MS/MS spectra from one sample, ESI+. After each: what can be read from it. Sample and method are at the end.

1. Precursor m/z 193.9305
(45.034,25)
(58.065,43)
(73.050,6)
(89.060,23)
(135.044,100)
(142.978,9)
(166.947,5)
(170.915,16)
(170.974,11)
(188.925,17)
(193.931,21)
Unassigned. The spectrum may be mixed. RT = 74 s Energy setting: 30.

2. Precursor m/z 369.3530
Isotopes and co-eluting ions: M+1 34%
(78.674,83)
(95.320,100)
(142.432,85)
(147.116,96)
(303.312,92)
Ion formula C27H45+; adduct and structure open. A better scan would help confirm this. Some main peaks are unassigned, so the spectrum may be mixed. RT = 104 s Energy setting: 30.

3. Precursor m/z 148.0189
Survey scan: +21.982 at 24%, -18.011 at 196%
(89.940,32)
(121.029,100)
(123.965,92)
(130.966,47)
Reads as inorganic or metal-containing ion. (p = 0.80). RT = 139 s Energy setting: 30.

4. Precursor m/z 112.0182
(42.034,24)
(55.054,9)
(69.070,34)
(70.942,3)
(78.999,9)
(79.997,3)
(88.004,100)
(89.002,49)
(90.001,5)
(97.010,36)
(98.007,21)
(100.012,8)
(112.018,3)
No annotation. The spectrum may be mixed. RT = 231 s Energy setting: 30.

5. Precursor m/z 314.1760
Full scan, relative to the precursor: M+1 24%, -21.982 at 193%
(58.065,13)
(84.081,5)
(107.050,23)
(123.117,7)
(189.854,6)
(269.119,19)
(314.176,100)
Tentatively Lotusine, COc1cc2c(cc1O)CC[N+](C)(C)C2Cc1ccc(O)cc1 or a related isomer (C19H24NO3, [M]+). Likely class: Isoquinolines and derivatives. (p = 0.57). RT = 232 s Energy setting: 30.
Peaks:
  m/z 314.176 C19H24NO3+ (precursor)
  m/z 123.117 C9H15+
  m/z 107.050 C7H7O+
  m/z 84.081 C5H10N+
  m/z 58.065 C3H8N+
Ranked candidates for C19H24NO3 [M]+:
  Oblongine, COc1ccc2c(c1O)C(Cc1ccc(O)cc1)[N+](C)(C)CC2 0.19
  Lotusine, COc1cc2c(cc1O)CC[N+](C)(C)C2Cc1ccc(O)cc1 0.14
  none of these 0.67

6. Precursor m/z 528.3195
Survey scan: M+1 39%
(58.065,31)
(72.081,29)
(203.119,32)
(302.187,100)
Tentatively CNC(C)C(=O)NC(C(=O)N1CC2CCCN2CC1C(=O)NC1CCOc2ccccc21)C1CCOCC1 or a related isomer (C28H41N5O5, [M+H]+). (p = 0.56). RT = 249 s Energy setting: 30.
Peaks:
  m/z 302.187 C17H24N3O2+
  m/z 203.119 C12H15N2O+
  m/z 72.081 C4H10N+
  m/z 58.065 C3H8N+
Ranked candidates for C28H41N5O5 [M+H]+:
  CNC(C)C(=O)NC(C(=O)N1CC2CCCN2CC1C(=O)NC1CCOc2ccccc21)C1CCOCC1 0.56
  none of these 0.44

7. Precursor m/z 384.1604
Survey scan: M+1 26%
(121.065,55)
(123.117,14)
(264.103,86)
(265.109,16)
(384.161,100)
Tentative composition C25H22NO3+. (p = 0.52). RT = 256 s Energy setting: 30.
Peaks:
  m/z 384.161 C25H22NO3+ (precursor)
  m/z 264.103 C17H14NO2+
  m/z 121.065 C8H9O+
Ranked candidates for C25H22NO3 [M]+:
  Oc1ccc(CC[n+]2cc(-c3ccc(O)cc3)cc(-c3ccc(O)cc3)c2)cc1 0.20
  none of these 0.80

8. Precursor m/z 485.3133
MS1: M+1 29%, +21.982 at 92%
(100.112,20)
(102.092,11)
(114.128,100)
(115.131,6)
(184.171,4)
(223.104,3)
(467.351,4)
By mass alone: 114.128 C7H16N+, 102.092 C5H12NO+, 100.112 C6H14N+. Candidate ion formulas, none certain: C27H41N4O4+ 0.37. RT = 257 s Energy setting: 30.

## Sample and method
Acquired on: Thermo Orbitrap Exploris 120
Sample: material: sterilized milk culture; method: positive ion mode; strain: isolate GR1; treatment: thermophilic isolate inoculated, 55 C for 48 hours; group: thermophile; chromatography: Reversed phase; ACQUITY UPLC HSS T3 (150 x 2.1mm,1.8um)
Data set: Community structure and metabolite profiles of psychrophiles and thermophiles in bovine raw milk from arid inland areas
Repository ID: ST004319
